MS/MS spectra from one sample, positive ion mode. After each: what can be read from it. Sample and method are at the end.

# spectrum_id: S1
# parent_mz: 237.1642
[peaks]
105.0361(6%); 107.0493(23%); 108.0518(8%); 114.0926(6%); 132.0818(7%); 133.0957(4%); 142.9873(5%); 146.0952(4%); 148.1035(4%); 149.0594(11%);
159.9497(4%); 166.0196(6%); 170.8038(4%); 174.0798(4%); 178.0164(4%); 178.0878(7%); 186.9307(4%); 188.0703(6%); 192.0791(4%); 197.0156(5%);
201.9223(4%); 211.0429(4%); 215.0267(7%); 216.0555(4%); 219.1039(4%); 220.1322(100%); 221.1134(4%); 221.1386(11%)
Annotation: No confident formula. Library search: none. RT 46 s.

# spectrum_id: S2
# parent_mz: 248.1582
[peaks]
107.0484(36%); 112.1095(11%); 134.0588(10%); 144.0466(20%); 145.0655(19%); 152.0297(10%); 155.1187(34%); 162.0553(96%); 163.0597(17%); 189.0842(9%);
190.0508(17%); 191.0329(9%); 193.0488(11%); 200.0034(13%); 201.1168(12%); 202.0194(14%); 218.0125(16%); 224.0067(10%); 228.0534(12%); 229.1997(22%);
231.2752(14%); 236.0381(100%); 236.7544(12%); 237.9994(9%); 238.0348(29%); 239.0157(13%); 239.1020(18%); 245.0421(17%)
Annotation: No confident formula. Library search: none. RT 99 s.

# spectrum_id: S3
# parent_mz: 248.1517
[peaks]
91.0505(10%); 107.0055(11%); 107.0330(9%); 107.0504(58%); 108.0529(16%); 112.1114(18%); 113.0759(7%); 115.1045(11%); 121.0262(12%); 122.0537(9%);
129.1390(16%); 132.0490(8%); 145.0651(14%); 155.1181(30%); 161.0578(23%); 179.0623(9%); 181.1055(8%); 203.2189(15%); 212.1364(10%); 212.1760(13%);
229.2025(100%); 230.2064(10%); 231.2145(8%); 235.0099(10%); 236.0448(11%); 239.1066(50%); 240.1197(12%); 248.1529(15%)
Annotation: Precursor loses HCl to 212.1760. Fragments with one fitting formula: 129.1390 C7H17N2+, 112.1114 C7H14N+. No confident formula. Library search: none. RT 104 s.

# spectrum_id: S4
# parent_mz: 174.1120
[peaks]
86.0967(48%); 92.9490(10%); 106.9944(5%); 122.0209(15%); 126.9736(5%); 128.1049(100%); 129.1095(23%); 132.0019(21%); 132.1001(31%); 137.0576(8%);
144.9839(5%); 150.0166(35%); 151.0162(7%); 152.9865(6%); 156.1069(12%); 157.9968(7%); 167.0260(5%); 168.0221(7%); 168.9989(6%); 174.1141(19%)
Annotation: Ion formula probably C8H16NO3+. This scan alone may not settle the call. RT 126 s.

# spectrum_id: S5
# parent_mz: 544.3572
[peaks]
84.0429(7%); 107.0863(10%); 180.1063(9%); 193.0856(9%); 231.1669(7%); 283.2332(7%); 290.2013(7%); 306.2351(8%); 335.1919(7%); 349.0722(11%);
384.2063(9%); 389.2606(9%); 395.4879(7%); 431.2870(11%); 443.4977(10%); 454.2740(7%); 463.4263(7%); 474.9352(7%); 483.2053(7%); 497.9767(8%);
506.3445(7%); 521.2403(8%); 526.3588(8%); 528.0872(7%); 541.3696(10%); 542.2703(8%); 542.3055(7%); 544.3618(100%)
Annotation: Ion formula C30H51NNaO6+; adduct and structure open. Another ion of the same compound would help confirm this. RT 289 s.

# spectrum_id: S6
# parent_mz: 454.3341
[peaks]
85.0961(8%); 93.0697(7%) = C7H9+; 109.1035(7%); 120.0805(64%) = C8H10N+; 149.0622(10%); 149.1370(6%); 151.1140(7%); 164.1469(6%); 166.0876(100%) = C9H12NO2+; 191.1821(10%);
201.1643(7%) = C15H21+; 203.1165(10%); 205.1972(14%); 206.1915(8%) = C14H24N+; 261.2172(11%); 271.2324(12%); 277.1442(7%); 289.2397(9%); 313.2688(6%); 331.2104(7%);
369.1272(8%); 371.3456(9%); 411.3644(7%); 436.2867(6%); 437.2946(7%); 452.3035(19%); 452.3552(12%); 452.8305(12%)
Annotation: Likely formula C29H43NO3 ([M+H]+, ion C29H44NO3+). Estimated probability 0.84. RT 450 s.

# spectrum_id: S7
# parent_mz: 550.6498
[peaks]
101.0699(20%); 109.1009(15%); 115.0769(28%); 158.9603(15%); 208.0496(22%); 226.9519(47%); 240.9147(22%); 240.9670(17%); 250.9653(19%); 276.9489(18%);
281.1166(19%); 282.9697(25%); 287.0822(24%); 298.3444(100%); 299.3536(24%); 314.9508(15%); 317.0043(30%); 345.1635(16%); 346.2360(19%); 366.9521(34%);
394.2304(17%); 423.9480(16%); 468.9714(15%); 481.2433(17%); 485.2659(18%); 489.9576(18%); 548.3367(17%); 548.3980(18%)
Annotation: Fragments with one fitting formula: 109.1009 C8H13+, 101.0699 C4H9N2O+. No confident formula. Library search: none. RT 615 s.

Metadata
Organism or sample type: Homo sapiens
MS platform: impact
Sample metadata: extract: ethanol-water (9:1); clinical group: healthy; method: C18 reverse phase, ESI positive, Maxis Impact HD; material: feces; time: day 18
Title: Malawi Legume Study
